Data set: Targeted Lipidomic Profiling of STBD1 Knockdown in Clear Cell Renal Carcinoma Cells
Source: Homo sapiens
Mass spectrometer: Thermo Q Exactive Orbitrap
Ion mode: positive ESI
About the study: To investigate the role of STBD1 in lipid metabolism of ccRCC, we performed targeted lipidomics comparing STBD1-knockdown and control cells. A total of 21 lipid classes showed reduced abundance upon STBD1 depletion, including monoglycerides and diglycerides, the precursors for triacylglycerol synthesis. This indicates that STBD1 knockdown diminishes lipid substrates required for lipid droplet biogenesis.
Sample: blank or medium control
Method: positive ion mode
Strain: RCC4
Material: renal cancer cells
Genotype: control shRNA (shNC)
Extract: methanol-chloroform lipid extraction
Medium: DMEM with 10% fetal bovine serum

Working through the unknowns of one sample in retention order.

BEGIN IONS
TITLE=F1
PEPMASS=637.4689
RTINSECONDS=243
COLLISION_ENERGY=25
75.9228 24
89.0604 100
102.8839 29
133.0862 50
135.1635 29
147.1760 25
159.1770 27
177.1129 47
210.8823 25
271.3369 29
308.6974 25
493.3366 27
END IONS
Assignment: Ranked ion formulas (unconfirmed): C37H65O8+ 0.13. Small ions: 133.0862 C6H13O3+, 89.0604 C4H9O2+. Commonly read as 133.0862 (polyethylene glycol unit), 89.0604 (polyethylene glycol unit), though other structures fit.

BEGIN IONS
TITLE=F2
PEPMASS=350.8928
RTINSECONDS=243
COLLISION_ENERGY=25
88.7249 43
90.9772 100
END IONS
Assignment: Likely inorganic or metal-containing ion. A better scan would help confirm this. Estimated probability 0.78.

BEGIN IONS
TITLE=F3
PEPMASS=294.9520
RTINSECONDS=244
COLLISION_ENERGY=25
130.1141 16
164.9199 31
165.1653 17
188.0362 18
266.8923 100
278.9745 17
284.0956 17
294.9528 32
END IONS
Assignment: Likely inorganic or metal-containing ion. A better scan would help confirm this. Estimated probability 0.78. The spectrum may be mixed.

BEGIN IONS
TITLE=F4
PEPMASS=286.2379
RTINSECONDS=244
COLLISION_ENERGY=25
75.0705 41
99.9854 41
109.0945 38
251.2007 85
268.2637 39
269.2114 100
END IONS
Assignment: Ion formula probably C16H32NO3+.

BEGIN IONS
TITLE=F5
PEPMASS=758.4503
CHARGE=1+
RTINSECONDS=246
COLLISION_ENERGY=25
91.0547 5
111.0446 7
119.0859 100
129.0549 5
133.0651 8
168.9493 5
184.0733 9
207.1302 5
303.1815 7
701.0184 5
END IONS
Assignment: Small ions: 133.0651 C9H9O+, 119.0859 C9H11+, 111.0446 C6H7O2+.

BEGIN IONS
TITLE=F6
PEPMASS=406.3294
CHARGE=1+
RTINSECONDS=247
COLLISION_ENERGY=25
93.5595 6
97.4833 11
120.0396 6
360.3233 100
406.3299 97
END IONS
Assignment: Ion formula probably C23H45NNaO3+. A better scan would help confirm this.

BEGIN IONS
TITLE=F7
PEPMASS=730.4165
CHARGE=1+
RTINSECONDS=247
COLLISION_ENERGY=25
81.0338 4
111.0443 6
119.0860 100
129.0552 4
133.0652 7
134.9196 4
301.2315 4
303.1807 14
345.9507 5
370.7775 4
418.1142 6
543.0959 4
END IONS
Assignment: Ion formula probably C40H60NO11+. Estimated probability 0.56.
Fragment ions: 81.0338 C5H5O+; 111.0443 C6H7O2+; 119.0860 C9H11+; 129.0552 C6H9O3+; 133.0652 C9H9O+; 303.1807 C15H27O6+; 418.1142 C20H20NO9+

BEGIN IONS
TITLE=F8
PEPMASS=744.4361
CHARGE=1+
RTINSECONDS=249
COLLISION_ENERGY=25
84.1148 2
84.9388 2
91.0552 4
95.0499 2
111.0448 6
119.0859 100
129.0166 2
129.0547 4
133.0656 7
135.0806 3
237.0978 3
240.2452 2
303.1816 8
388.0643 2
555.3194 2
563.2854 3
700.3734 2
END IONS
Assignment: Small ions: 119.0859 C9H11+, 111.0448 C6H7O2+.
